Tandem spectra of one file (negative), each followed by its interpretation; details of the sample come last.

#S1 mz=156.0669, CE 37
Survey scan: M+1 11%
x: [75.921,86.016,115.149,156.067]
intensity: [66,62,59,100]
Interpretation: Tentative composition C7H10NO3-. tR 28.2 min.

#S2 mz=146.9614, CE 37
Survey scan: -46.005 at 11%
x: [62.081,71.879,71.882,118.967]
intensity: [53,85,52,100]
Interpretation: Likely inorganic or metal-containing ion. (p = 0.65). tR 29.4 min.

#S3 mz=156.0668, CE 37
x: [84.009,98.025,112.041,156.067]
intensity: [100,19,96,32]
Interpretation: C7H10NO3-; most likely C7H11NO3 as [M-H]-. No structure assigned. (p = 0.87) The spectrum may be mixed. tR 26.0 min.
Peaks:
  84.009: C3H2NO2- (loss of C4H8O)
  98.025: C4H4NO2- (loss of C3H6O)
  112.041: C5H6NO2- (loss of C2H4O)
  156.067: C7H10NO3- precursor

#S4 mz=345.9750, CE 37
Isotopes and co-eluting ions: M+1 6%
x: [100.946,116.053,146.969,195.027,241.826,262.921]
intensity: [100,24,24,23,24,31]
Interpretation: Likely inorganic or metal-containing ion. (p = 0.65). tR 28.2 min.

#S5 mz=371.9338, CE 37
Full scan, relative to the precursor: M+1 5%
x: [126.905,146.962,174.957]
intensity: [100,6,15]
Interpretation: Likely inorganic or metal-containing ion. (p = 0.80). tR 27.0 min.

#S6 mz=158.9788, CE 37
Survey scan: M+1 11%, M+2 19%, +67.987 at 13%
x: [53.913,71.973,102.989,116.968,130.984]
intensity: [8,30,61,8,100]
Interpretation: Likely inorganic or metal-containing ion. (p = 0.65). tR 28.0 min.

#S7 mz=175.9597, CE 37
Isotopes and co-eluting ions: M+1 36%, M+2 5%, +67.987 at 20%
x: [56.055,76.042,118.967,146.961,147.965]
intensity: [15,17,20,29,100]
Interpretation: Likely inorganic or metal-containing ion. (p = 0.65). tR 26.7 min.

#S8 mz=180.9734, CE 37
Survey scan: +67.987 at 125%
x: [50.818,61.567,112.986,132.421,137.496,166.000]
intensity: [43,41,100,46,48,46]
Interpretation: Tentative composition C3HF3NaO4-. Another ion of the same compound would help confirm this. Some main peaks are unassigned, so the spectrum may be mixed. tR 26.9 min.

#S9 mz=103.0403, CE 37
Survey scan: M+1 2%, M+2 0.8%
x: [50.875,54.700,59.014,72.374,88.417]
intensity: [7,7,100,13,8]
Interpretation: Composition C4H7O3-; not identified further. A better scan would help confirm this. (p = 0.98). tR 27.8 min.
Peaks:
  59.014: C2H3O2- (loss of C2H4O)

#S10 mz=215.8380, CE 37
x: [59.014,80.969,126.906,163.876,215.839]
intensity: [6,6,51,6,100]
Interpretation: Likely inorganic or metal-containing ion. (p = 0.65). tR 28.6 min.

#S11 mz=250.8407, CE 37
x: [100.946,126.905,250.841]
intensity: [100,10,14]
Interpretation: Likely inorganic or metal-containing ion. (p = 0.65). tR 27.9 min.

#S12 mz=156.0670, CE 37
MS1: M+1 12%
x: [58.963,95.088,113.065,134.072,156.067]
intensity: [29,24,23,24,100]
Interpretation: C7H10NO3-; most likely C7H11NO3 as [M-H]-. No structure assigned. tR 30.3 min.

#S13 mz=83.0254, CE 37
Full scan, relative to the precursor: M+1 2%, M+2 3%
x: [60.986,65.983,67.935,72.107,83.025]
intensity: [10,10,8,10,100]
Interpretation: Tentative composition C3H3N2O-. tR 26.6 min.

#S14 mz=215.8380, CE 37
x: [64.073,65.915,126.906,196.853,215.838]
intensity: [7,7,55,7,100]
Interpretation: Likely inorganic or metal-containing ion. (p = 0.65). tR 28.0 min.

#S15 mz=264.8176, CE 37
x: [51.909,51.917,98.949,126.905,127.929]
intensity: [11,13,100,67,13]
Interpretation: Likely inorganic or metal-containing ion. (p = 0.65). tR 26.8 min.

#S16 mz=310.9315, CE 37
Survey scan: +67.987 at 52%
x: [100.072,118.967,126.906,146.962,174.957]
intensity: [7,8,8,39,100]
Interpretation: Likely inorganic or metal-containing ion. A better scan would help confirm this. (p = 0.78). tR 27.6 min.

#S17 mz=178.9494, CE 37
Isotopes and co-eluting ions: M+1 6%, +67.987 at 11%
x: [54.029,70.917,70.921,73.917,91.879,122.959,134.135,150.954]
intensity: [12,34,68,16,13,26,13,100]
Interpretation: Likely inorganic or metal-containing ion. (p = 0.65). tR 27.3 min.

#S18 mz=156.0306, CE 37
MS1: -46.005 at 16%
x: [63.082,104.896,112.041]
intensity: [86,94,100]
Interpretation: Composition C6H6NO4-; not identified further. tR 26.4 min.

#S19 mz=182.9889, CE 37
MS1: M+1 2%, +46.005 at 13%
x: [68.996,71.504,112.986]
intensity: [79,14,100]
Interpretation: Composition C3HF6O2-; not identified further. (p = 0.95). tR 29.2 min.
Peaks:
  68.996: CF3- (loss of C2HF3O2)
  112.986: C2F3O2- (loss of CHF3)

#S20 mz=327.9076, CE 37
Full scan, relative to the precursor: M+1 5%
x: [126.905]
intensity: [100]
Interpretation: Likely inorganic or metal-containing ion. (p = 0.65). tR 26.5 min.

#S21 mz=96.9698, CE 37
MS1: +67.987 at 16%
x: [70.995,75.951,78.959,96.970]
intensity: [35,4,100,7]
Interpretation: Likely inorganic or metal-containing ion. (p = 0.65). tR 29.7 min.

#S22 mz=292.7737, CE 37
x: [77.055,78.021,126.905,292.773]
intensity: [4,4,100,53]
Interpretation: Likely inorganic or metal-containing ion. (p = 0.65). tR 29.6 min.

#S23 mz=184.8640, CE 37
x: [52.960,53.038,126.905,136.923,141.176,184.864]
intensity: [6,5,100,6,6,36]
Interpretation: Likely inorganic or metal-containing ion. (p = 0.65). tR 29.1 min.

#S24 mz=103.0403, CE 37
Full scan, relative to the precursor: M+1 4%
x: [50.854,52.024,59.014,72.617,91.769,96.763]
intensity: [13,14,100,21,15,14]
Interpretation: Composition C4H7O3-; not identified further. (p = 1.00). tR 28.6 min.
Peaks:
  59.014: C2H3O2- (loss of C2H4O)

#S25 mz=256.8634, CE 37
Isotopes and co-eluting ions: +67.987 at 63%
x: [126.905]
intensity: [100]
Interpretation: Likely inorganic or metal-containing ion. (p = 0.65). tR 26.9 min.

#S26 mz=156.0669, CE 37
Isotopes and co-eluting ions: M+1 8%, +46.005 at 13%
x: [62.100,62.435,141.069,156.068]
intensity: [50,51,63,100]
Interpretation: Composition C7H10NO3-; not identified further. Another ion of the same compound would help confirm this. Some main peaks are unassigned, so the spectrum may be mixed. tR 26.8 min.

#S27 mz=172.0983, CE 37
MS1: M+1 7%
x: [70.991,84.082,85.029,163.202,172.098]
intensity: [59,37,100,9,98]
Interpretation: C8H14NO3-; most likely C8H15NO3 as [M-H]-. No structure assigned. (p = 0.80). tR 29.0 min.
Peaks:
  84.082: C5H10N- (loss of C3H4O3)
  85.029: C4H5O2- (loss of C4H9NO)
  172.098: C8H14NO3- precursor

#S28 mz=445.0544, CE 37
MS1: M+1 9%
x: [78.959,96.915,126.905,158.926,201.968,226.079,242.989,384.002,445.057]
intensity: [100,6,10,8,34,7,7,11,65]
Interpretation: [M-H]- of C11H20N4O11P2, probably Cdp-ethanolamine, NCCOP(=O)(O)OP(=O)(O)OCC1OC(n2ccc(N)nc2=O)C(O)C1O. Class: Pyrimidine nucleotides. (p = 0.77). tR 28.7 min.
Peaks:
  78.959: O3P- metaphosphate
  201.968: C2H6NO6P2-
  384.002: C9H12N3O10P2- (piece *P(=O)(O)OP(=O)(O)OCC1OC(n2ccc(N)nc2=O)C(O)C1O)
  445.057: C11H19N4O11P2- precursor
Chance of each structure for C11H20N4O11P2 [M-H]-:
  Cdp-ethanolamine, NCCOP(=O)(O)OP(=O)(O)OCC1OC(n2ccc(N)nc2=O)C(O)C1O (77%)
  something else (23%)

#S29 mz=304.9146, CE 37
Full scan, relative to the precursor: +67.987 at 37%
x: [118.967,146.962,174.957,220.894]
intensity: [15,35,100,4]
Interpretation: Likely inorganic or metal-containing ion. A better scan would help confirm this. (p = 0.78). tR 27.3 min.

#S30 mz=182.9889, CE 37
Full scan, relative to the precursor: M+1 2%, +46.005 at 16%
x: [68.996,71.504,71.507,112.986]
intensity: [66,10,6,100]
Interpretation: Composition C3HF6O2-; not identified further. (p = 0.95). tR 27.0 min.
Peaks:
  68.996: CF3- (loss of C2HF3O2)
  112.986: C2F3O2- (loss of CHF3)

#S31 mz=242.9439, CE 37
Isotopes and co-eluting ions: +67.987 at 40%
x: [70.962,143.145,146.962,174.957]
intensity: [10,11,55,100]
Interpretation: Likely inorganic or metal-containing ion. (p = 0.65). tR 26.2 min.

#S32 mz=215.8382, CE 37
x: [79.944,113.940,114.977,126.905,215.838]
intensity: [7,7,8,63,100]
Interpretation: Likely inorganic or metal-containing ion. (p = 0.65). tR 29.5 min.

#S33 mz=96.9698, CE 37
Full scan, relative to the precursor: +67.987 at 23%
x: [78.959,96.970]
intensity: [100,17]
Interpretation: Tentative composition CH2ClO3-. A better scan would help confirm this. (p = 0.81). tR 26.3 min.
Peaks:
  78.959: CClO2- (loss of H2O)
  96.970: CH2ClO3- precursor

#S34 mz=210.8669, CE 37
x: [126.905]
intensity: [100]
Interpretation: Likely inorganic or metal-containing ion. (p = 0.65) The spectrum may be mixed. tR 29.3 min.

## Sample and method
Organism: Mus musculus
MS platform: Thermo Q Exactive Plus Orbitrap
Time: 60 min after glutamine
Genotype: GLS2 knockout
Material: primary hepatocytes
Treatment: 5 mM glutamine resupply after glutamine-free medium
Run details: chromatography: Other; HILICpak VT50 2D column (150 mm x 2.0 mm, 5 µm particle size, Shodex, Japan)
Dataset: GLS2KO vs WT mouse hepatocytes
